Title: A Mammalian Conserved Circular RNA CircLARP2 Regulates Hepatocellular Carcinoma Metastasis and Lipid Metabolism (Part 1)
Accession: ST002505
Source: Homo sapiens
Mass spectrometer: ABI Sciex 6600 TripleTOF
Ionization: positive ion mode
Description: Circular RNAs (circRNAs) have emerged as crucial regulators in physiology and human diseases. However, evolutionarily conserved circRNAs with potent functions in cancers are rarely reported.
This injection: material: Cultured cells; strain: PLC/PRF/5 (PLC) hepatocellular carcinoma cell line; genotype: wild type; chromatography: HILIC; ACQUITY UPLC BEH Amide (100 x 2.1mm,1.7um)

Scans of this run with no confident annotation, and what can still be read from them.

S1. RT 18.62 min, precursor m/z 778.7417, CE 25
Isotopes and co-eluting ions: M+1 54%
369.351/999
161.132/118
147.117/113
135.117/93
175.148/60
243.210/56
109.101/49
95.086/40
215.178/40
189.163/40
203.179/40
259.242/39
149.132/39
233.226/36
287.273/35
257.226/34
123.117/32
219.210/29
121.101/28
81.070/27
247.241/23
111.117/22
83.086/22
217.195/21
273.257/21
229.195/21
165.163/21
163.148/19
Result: A weak lead: CE 26:2, C53H92O2, [M+NH4]+.
Peak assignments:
  369.351 C27H45+
  243.210 C18H27+
  175.148 C13H19+
  161.132 C12H17+
  147.117 C11H15+
  135.117 C10H15+
  109.101 C8H13+
  95.086 C7H11+

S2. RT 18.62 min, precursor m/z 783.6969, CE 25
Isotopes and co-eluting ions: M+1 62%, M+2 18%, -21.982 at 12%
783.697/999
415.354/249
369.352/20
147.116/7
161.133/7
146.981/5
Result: A weak lead: CE 26:2, C53H92O2, [M+Na]+. Another ion of the same compound would help confirm this.
Peak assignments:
  783.697 C53H92NaO2+ (precursor)
  415.354 C26H48NaO2+
  369.352 C27H45+

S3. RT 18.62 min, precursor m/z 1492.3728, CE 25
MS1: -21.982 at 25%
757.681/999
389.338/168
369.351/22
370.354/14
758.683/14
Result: Ion formula probably C102H180NaO4+. Another ion of the same compound would help confirm this. Some main peaks are unassigned, so the spectrum may be mixed.

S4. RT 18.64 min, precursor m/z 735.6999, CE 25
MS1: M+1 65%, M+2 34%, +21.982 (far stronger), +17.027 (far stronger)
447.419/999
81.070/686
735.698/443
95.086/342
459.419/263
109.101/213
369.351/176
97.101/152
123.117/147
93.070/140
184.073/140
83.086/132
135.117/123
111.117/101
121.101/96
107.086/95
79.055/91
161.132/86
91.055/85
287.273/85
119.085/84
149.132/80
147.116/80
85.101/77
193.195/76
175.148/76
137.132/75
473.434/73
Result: Ion formula probably C51H91O2+.
Peak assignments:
  735.698 C51H91O2+ (precursor)
  473.434 C32H57O2+
  459.419 C31H55O2+
  447.419 C30H55O2+
  369.351 C27H45+
  287.273 C21H35+
  193.195 C14H25+
  175.148 C13H19+
  161.132 C12H17+
  149.132 C11H17+
  147.116 C11H15+
  137.132 C10H17+
  135.117 C10H15+
  123.117 C9H15+
  121.101 C9H13+
  119.085 C9H11+
  111.117 C8H15+
  109.101 C8H13+
  107.086 C8H11+
  97.101 C7H13+
  95.086 C7H11+
  93.070 C7H9+
  91.055 C7H7+
  85.101 C6H13+
  83.086 C6H11+
  81.070 C6H9+
  79.055 C6H7+

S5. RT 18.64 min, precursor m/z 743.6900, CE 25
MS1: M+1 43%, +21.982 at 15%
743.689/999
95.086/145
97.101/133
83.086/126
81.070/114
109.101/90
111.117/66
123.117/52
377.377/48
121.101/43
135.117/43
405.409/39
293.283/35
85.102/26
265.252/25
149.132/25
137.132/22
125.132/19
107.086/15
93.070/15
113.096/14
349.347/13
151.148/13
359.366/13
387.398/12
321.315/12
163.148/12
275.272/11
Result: Ion formula probably C49H91O4+.
Peak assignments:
  743.689 C49H91O4+ (precursor)
  405.409 C28H53O+
  387.398 C28H51+
  377.377 C26H49O+
  349.347 C24H45O+
  321.315 C22H41O+
  275.272 C20H35+
  265.252 C18H33O+
  163.148 C12H19+
  151.148 C11H19+
  149.132 C11H17+
  137.132 C10H17+
  135.117 C10H15+
  125.132 C9H17+
  123.117 C9H15+
  121.101 C9H13+
  113.096 C7H13O+
  111.117 C8H15+
  109.101 C8H13+
  107.086 C8H11+
  97.101 C7H13+
  95.086 C7H11+
  93.070 C7H9+
  85.102 C6H13+
  83.086 C6H11+
  81.070 C6H9+

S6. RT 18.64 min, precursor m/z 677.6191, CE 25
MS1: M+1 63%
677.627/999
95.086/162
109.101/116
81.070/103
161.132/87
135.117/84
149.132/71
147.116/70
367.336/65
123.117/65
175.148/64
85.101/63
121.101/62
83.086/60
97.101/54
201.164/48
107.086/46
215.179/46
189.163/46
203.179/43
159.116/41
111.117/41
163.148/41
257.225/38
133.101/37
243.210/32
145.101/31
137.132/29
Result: Fragments with one fitting formula: 163.148 C12H19+, 161.132 C12H17+, 159.116 C12H15+, 149.132 C11H17+, 147.116 C11H15+, 145.101 C11H13+, 137.132 C10H17+, 135.117 C10H15+, 133.101 C10H13+, 123.117 C9H15+, 121.101 C9H13+, 111.117 C8H15+, 109.101 C8H13+, 107.086 C8H11+, 97.101 C7H13+, 95.086 C7H11+, 85.101 C6H13+, 83.086 C6H11+, 81.070 C6H9+. Formula candidates: C45H82NaO2+ (score 0.17, explains 96%). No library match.

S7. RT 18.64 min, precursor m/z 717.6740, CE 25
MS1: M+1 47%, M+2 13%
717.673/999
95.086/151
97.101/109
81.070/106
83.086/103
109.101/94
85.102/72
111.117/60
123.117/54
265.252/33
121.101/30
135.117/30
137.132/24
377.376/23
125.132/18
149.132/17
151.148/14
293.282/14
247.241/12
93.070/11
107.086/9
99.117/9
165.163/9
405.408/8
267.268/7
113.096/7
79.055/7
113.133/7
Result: Ion formula probably C47H89O4+.
Peak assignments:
  717.673 C47H89O4+ (precursor)
  405.408 C28H53O+
  267.268 C18H35O+
  265.252 C18H33O+
  247.241 C18H31+
  165.163 C12H21+
  151.148 C11H19+
  149.132 C11H17+
  137.132 C10H17+
  135.117 C10H15+
  125.132 C9H17+
  123.117 C9H15+
  121.101 C9H13+
  113.133 C8H17+
  113.096 C7H13O+
  111.117 C8H15+
  109.101 C8H13+
  107.086 C8H11+
  99.117 C7H15+
  97.101 C7H13+
  95.086 C7H11+
  93.070 C7H9+
  85.102 C6H13+
  83.086 C6H11+
  81.070 C6H9+
  79.055 C6H7+

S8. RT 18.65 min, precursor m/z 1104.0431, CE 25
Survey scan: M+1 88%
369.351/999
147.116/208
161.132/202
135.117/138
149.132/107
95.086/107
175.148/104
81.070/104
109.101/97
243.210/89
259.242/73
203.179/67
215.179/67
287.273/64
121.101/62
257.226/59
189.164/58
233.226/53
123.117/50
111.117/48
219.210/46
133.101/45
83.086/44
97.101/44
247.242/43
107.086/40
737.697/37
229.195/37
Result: Fragments with one fitting formula: 161.132 C12H17+, 149.132 C11H17+, 147.116 C11H15+, 135.117 C10H15+, 121.101 C9H13+, 109.101 C8H13+, 95.086 C7H11+, 81.070 C6H9+. No formula scored well. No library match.

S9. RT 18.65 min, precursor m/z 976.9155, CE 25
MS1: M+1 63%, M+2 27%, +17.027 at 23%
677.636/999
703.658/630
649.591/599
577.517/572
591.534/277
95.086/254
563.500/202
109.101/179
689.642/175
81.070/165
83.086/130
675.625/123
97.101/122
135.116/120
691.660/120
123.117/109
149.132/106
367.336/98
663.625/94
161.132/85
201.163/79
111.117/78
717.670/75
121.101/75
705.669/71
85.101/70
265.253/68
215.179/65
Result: Ion formula probably C62H120NO6+. The selected precursor is its M+2 isotope peak.

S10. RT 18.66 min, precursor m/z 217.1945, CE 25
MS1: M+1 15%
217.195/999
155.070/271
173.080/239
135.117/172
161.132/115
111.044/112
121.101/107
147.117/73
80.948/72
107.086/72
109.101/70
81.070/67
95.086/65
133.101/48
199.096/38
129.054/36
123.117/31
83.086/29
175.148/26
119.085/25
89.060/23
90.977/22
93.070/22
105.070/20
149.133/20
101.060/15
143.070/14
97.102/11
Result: Ion formula C16H25+; adduct and structure open.
Peak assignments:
  217.195 C16H25+ (precursor)
  175.148 C13H19+ (C3H6 lost)
  161.132 C12H17+ (C4H8 lost)
  149.133 C11H17+ (C5H8 lost)
  147.117 C11H15+ (C5H10 lost)
  135.117 C10H15+ (C6H10 lost)
  133.101 C10H13+ (C6H12 lost)
  123.117 C9H15+ (C7H10 lost)
  121.101 C9H13+ (C7H12 lost)
  119.085 C9H11+ (C7H14 lost)
  109.101 C8H13+
  107.086 C8H11+
  105.070 C8H9+
  97.102 C7H13+
  95.086 C7H11+
  93.070 C7H9+
  83.086 C6H11+
  81.070 C6H9+

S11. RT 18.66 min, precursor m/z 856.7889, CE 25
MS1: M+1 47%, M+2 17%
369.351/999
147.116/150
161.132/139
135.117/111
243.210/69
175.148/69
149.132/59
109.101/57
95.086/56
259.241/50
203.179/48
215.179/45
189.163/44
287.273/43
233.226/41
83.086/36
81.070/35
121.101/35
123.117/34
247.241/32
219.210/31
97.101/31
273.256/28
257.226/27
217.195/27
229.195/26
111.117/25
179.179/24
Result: A weak lead: CE 32:5, C59H98O2, [M+NH4]+.
Peak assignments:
  369.351 C27H45+
  287.273 C21H35+
  259.241 C19H31+
  243.210 C18H27+
  233.226 C17H29+
  215.179 C16H23+
  203.179 C15H23+
  189.163 C14H21+
  175.148 C13H19+
  161.132 C12H17+
  149.132 C11H17+
  147.116 C11H15+
  135.117 C10H15+
  109.101 C8H13+
  95.086 C7H11+

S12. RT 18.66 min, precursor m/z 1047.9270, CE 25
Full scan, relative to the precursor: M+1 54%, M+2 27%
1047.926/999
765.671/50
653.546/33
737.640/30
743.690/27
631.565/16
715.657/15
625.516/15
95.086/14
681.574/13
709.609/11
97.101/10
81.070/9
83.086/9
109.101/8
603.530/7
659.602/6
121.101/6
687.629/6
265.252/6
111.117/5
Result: Ion formula probably C67H124NaO6+.
Peak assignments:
  1047.926 C67H124NaO6+ (precursor)
  765.671 C49H90NaO4+
  737.640 C47H86NaO4+
  715.657 C45H88NaO4+
  709.609 C45H82NaO4+
  687.629 C45H83O4+
  625.516 C39H70NaO4+
  265.252 C18H33O+
  121.101 C9H13+
  111.117 C8H15+
  109.101 C8H13+
  97.101 C7H13+
  95.086 C7H11+
  83.086 C6H11+
  81.070 C6H9+

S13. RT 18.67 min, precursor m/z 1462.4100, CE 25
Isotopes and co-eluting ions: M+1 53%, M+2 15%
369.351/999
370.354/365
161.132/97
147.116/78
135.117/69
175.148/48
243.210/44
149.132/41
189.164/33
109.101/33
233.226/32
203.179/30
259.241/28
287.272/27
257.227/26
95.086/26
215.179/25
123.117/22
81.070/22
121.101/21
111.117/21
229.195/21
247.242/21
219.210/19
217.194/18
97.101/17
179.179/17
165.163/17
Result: Fragments with one fitting formula: 161.132 C12H17+, 147.116 C11H15+, 135.117 C10H15+. No formula scored well. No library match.

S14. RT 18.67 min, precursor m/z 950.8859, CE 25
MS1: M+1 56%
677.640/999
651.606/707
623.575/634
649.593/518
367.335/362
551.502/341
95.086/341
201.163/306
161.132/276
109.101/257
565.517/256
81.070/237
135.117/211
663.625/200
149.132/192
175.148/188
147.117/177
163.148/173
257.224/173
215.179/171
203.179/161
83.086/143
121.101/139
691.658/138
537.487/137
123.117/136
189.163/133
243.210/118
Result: Fragments with one fitting formula: 149.132 C11H17+, 147.117 C11H15+, 135.117 C10H15+, 123.117 C9H15+, 121.101 C9H13+, 109.101 C8H13+, 95.086 C7H11+, 83.086 C6H11+, 81.070 C6H9+. No formula scored well. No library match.

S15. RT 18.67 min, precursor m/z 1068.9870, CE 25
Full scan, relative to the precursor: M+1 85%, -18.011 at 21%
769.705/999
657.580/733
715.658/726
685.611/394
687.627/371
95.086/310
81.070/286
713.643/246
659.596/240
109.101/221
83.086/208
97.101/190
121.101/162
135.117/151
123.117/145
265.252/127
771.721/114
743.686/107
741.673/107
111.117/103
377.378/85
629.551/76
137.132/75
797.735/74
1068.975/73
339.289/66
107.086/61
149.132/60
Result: Ion formula C69H130NO6+; adduct and structure open. Class: Glycerolipids.
Peak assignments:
  771.721 C51H95O4+
  715.658 C47H87O4+
  713.643 C47H85O4+
  687.627 C45H83O4+
  685.611 C45H81O4+
  659.596 C43H79O4+
  657.580 C43H77O4+
  629.551 C41H73O4+
  377.378 C26H49O+
  339.289 C21H39O3+
  265.252 C18H33O+
  149.132 C11H17+
  137.132 C10H17+
  135.117 C10H15+
  123.117 C9H15+
  121.101 C9H13+
  111.117 C8H15+
  109.101 C8H13+
  107.086 C8H11+
  97.101 C7H13+
  95.086 C7H11+
  83.086 C6H11+
  81.070 C6H9+
